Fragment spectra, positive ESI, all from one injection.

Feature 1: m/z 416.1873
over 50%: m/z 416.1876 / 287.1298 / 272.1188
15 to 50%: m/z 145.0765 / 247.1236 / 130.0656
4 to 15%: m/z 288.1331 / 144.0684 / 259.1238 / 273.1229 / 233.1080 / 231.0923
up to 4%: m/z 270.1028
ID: Fragments with one fitting formula: 145.0765 C9H9N2+, 130.0656 C9H8N+. Possible markers: 130.0656 (indole methylene). Observed at 9.3 min.

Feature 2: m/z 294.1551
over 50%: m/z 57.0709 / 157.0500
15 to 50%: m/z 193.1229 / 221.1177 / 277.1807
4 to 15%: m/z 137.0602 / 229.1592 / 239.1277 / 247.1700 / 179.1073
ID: Tentatively Triethyl citrate, CCOC(=O)CC(O)(CC(=O)OCC)C(=O)OCC (C12H20O7, [M+NH4]+). Estimated probability 0.64. Observed at 9.3 min.
Assigned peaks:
  m/z 179.1073 C11H15O2+
  m/z 137.0602 C8H9O2+
  m/z 57.0709 C4H9+
Ranked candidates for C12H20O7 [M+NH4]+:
  Triethyl citrate, CCOC(=O)CC(O)(CC(=O)OCC)C(=O)OCC (64%)
  other (36%)

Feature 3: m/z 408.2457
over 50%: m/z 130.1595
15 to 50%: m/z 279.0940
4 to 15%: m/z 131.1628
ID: Candidate ion formulas, none certain: C25H31FN3O+, score 0.32. Fragments with one fitting formula: 130.1595 C8H20N+. Observed at 9.3 min.

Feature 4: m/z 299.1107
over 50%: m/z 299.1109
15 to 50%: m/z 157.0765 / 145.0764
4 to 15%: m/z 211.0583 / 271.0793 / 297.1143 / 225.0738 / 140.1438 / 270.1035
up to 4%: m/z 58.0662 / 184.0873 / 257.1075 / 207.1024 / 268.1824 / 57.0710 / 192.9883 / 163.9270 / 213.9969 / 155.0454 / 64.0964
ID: Best ion formula, uncertain: C12H20NaO7+. Observed at 9.3 min.

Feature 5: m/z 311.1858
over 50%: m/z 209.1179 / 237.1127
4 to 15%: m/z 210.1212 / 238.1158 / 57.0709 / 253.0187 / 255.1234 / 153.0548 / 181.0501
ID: Likely formula C17H26O5 ([M+H]+, ion C17H27O5+). Estimated probability 0.81. Observed at 9.4 min.
Assigned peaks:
  m/z 255.1234 C13H19O5+ (C4H8 lost)
  m/z 237.1127 C13H17O4+ (C4H10O lost)
  m/z 209.1179 C12H17O3+
  m/z 181.0501 C9H9O4+
  m/z 153.0548 C8H9O3+
  m/z 57.0709 C4H9+

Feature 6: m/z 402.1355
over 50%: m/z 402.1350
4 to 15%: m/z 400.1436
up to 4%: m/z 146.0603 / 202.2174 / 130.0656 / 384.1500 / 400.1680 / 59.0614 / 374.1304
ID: Fragments with one fitting formula: 146.0603 C9H8NO+, 130.0656 C9H8N+. Possible markers: 130.0656 (indole methylene). Observed at 9.5 min.

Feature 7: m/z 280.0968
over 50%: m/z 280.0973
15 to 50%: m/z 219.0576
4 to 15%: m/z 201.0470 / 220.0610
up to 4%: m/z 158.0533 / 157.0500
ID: Best ion formula, uncertain: C18H16OP+. What was isolated is the M+1 isotope of that ion. Observed at 9.5 min.

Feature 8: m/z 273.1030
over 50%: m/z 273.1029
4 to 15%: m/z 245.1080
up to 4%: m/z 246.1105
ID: Likely formula C18H12N2O ([M+H]+, ion C18H13N2O+). Estimated probability 0.75. Observed at 9.5 min.
Assigned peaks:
  m/z 273.1029 C18H13N2O+ precursor
  m/z 245.1080 C17H13N2+ (CO lost)

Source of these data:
Organism: Homo sapiens
Acquired on: Q Exactive
Study design: Human cell lines (HCT116, HEK293, MCF7, HepG2) were treated with the short-chain fatty acids acetate, propionate or butyrate, against untreated controls, to study effects on histone acetylation and SCFA metabolism. Metabolomics with 13C-labelled SCFAs and siRNA knockdowns of ACLY, ACSS2 and PCC were also run.
Material: cultured cells
Time: 0.16 h
Treatment: Butyrate
Study: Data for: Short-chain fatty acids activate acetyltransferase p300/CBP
